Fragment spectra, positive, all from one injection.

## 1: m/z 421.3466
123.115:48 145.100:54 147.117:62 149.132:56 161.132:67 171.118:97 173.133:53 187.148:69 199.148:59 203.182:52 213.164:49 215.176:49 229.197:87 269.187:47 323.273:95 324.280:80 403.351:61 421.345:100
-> Best ion formula, uncertain: C30H45O+. This ion alone may not settle the call. RT 8.2 min.
Peaks: 147.117: C11H15+ | 149.132: C11H17+ | 161.132: C12H17+ | 171.118: C13H15+ | 187.148: C14H19+ | 199.148: C15H19+ | 213.164: C16H21+ | 323.273: C24H35+ loss of C6H10O | 324.280: C24H36+• | 421.345: precursor

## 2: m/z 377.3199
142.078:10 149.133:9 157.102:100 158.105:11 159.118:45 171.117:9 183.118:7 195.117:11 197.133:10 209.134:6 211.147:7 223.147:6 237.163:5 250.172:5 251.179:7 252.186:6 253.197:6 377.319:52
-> Best ion formula, uncertain: C28H41+. RT 8.1 min.
Peaks: 149.133: C11H17+ | 157.102: C12H13+ | 159.118: C12H15+ | 171.117: C13H15+ | 195.117: C15H15+ | 197.133: C15H17+ | 211.147: C16H19+ | 223.147: C17H19+ | 237.163: C18H21+ | 251.179: C19H23+ | 377.319: precursor

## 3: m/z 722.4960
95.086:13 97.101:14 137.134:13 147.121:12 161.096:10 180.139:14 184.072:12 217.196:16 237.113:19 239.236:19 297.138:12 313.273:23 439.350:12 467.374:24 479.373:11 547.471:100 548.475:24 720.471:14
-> Best ion formula, uncertain: C37H73NO10P+. RT 8.1 min.
Peaks: 95.086: C7H11+ | 97.101: C7H13+ | 161.096: C11H13O+ | 180.139: C11H18NO+ | 217.196: C16H25+ | 237.113: C13H17O4+ | 239.236: C16H31O+ | 313.273: C19H37O3+ | 467.374: C28H51O5+ | 479.373: C29H51O5+ | 547.471: C35H63O4+

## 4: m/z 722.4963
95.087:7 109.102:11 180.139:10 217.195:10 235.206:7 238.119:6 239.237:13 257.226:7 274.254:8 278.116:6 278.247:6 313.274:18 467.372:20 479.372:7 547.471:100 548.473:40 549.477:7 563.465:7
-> Tentatively the lipid PS 31:0 (C37H72NO10P, [M+H]+). A better scan would help confirm this. RT 8.0 min.
Peaks: 109.102: C8H13+ | 180.139: C11H18NO+ | 217.195: C16H25+ | 235.206: C16H27O+ | 238.119: C9H21NO4P+ | 239.237: C16H31O+ | 257.226: C19H29+ | 274.254: C19H32N+ | 278.116: C11H21NO5P+ | 278.247: C18H32NO+ | 313.274: C19H37O3+ | 467.372: C28H51O5+ | 479.372: C29H51O5+ | 547.471: C35H63O4+ | 563.465: C35H63O5+

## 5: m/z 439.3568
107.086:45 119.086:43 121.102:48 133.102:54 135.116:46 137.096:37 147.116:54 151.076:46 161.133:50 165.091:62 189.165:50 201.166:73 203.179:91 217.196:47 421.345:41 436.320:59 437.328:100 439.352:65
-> Losses from the precursor: H2O to 421.345. Fragments with one fitting formula: 147.116 C11H15+, 135.116 C10H15+, 133.102 C10H13+, 119.086 C9H11+, 107.086 C8H11+. RT 8.1 min.

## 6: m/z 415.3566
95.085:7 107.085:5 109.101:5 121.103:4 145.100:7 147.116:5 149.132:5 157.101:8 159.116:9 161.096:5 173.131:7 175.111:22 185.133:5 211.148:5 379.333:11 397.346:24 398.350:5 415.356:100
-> Likely formula C28H46O2 ([M+H]+, ion C28H47O2+). RT 8.4 min.
Peaks: 95.085: C7H11+ | 107.085: C8H11+ | 109.101: C8H13+ | 147.116: C11H15+ | 149.132: C11H17+ | 157.101: C12H13+ | 159.116: C12H15+ | 161.096: C11H13O+ | 175.111: C12H15O+ | 185.133: C14H17+ | 211.148: C16H19+ | 397.346: C28H45O+ loss of H2O | 415.356: precursor
Possible structures for C28H46O2 [M+H]+ (probability): CC(C)C(C)CCC(C)C1CCC2C3C(C=O)=C4CC(O)CCC4(C)C3CCC12C 0.17 | 7-Ketocampesterol, CC(C)C(C)CCC(C)C1CCC2C3C(=O)C=C4CC(O)CCC4(C)C3CCC12C 0.12 | CCC(CCCC1CCC2C3C(=O)C=C4CC(O)CCC4(C)C3CCC12C)C(C)C 0.03 | other 0.68

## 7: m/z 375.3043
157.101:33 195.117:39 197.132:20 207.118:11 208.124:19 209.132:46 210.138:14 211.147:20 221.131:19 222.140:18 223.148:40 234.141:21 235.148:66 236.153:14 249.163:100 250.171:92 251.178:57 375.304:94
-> Best ion formula, uncertain: C28H39+. A better scan would help confirm this. RT 7.9 min.
Peaks: 157.101: C12H13+ | 195.117: C15H15+ | 197.132: C15H17+ | 208.124: C16H16+• | 209.132: C16H17+ | 211.147: C16H19+ | 221.131: C17H17+ | 222.140: C17H18+• | 223.148: C17H19+ | 234.141: C18H18+• | 235.148: C18H19+ | 249.163: C19H21+ | 250.171: C19H22+• | 251.178: C19H23+ | 375.304: precursor

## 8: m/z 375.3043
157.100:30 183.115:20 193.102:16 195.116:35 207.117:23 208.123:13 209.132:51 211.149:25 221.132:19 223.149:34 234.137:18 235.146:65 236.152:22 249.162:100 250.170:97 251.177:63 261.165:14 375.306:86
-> Best ion formula, uncertain: C28H39+. A better scan would help confirm this. RT 8.0 min.

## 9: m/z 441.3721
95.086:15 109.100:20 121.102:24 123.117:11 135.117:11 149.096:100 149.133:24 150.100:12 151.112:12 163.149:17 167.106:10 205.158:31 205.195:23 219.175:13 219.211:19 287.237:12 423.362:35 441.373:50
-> Ion formula C30H49O2+; adduct and structure open. A better scan would help confirm this. RT 8.2 min.
Peaks: 95.086: C7H11+ | 109.100: C8H13+ | 121.102: C9H13+ | 123.117: C9H15+ | 135.117: C10H15+ | 149.096: C10H13O+ | 149.133: C11H17+ | 151.112: C10H15O+ | 163.149: C12H19+ | 167.106: C10H15O2+ | 205.158: C14H21O+ | 205.195: C15H25+ | 219.175: C15H23O+ | 219.211: C16H27+ | 287.237: C20H31O+ | 423.362: C30H47O+ loss of H2O | 441.373: precursor

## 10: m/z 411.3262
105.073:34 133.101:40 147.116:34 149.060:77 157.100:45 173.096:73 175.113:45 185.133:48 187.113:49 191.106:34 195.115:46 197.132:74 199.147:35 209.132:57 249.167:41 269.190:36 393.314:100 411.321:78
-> Tentative formulas, best first: C28H43O2+ (score 0.89, explains 58%). Under C28H43O2+: peaks explained: 393.314 C28H41O+, 269.190 C19H25O+, 209.132 C16H17+, 199.147 C15H19+, 197.132 C15H17+, 191.106 C12H15O2+, 173.096 C12H13O+, 149.060 C9H9O2+, 133.101 C10H13+. RT 8.1 min.

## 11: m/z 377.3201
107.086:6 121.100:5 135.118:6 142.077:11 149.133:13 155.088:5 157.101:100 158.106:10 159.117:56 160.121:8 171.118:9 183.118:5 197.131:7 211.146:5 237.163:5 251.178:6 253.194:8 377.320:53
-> Best ion formula, uncertain: C28H41+. RT 8.0 min.
Peaks: 107.086: C8H11+ | 121.100: C9H13+ | 135.118: C10H15+ | 142.077: C11H10+• | 149.133: C11H17+ | 157.101: C12H13+ | 159.117: C12H15+ | 197.131: C15H17+ | 237.163: C18H21+ | 251.178: C19H23+ | 253.194: C19H25+ | 377.320: precursor

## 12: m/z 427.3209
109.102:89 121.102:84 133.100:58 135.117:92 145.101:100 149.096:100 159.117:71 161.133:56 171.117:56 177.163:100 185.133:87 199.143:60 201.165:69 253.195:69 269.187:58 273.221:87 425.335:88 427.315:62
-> Best ion formula, uncertain: C28H43O3+. RT 8.0 min.

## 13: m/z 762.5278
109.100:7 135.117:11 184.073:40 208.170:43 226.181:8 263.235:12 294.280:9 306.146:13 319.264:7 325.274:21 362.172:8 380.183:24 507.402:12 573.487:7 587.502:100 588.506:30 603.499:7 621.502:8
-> Best ion formula, uncertain: C40H77NO10P+. RT 8.2 min.
Peaks: 135.117: C10H15+ | 184.073: C5H15NO4P+ | 208.170: C13H22NO+ | 226.181: C13H24NO2+ | 294.280: C19H36NO+ | 306.146: C13H25NO5P+ | 319.264: C21H35O2+ | 325.274: C20H37O3+ | 362.172: C16H29NO6P+ | 380.183: C16H31NO7P+ | 507.402: C31H55O5+ | 573.487: C37H65O4+ | 587.502: C38H67O4+ | 603.499: C38H67O5+ | 621.502: C38H70O4P+

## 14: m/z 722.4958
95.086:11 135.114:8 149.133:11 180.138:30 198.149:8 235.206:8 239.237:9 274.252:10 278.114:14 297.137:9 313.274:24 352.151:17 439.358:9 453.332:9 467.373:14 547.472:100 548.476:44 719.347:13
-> Tentatively the lipid PS 31:0 (C37H72NO10P, [M+H]+). A better scan would help confirm this. RT 8.0 min.
Peaks: 95.086: C7H11+ | 149.133: C11H17+ | 180.138: C11H18NO+ | 198.149: C11H20NO2+ | 235.206: C16H27O+ | 239.237: C16H31O+ | 274.252: C19H32N+ | 278.114: C11H21NO5P+ | 313.274: C19H37O3+ | 352.151: C14H27NO7P+ | 453.332: C23H50O6P+ | 467.373: C28H51O5+ | 547.472: C35H63O4+

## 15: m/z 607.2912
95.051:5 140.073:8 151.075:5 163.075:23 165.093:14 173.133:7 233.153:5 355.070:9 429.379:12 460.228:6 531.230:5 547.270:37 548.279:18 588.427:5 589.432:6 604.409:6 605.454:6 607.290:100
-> Best ion formula, uncertain: C36H39N4O5+. A better scan would help confirm this. RT 8.2 min.
Peaks: 151.075: C9H11O2+ | 163.075: C10H11O2+ | 173.133: C13H17+ | 233.153: C15H21O2+ | 355.070: C21H11N2O4+ | 460.228: C32H30NO2+ | 531.230: C34H31N2O4+ loss of C2H8N2O | 547.270: C34H35N4O3+ loss of C2H4O2 | 607.290: precursor

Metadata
Source: Atta texana
Mass spectrometer: maXis
Study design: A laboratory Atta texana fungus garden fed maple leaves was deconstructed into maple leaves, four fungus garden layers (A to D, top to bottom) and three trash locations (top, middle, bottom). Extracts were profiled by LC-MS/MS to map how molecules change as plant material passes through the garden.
Run details: material: ant trash material; extract: dichloromethane-methanol (2:1); method: C18 reversed phase LC, maXis Q-TOF, ESI positive; setting: trash location TT
Dataset: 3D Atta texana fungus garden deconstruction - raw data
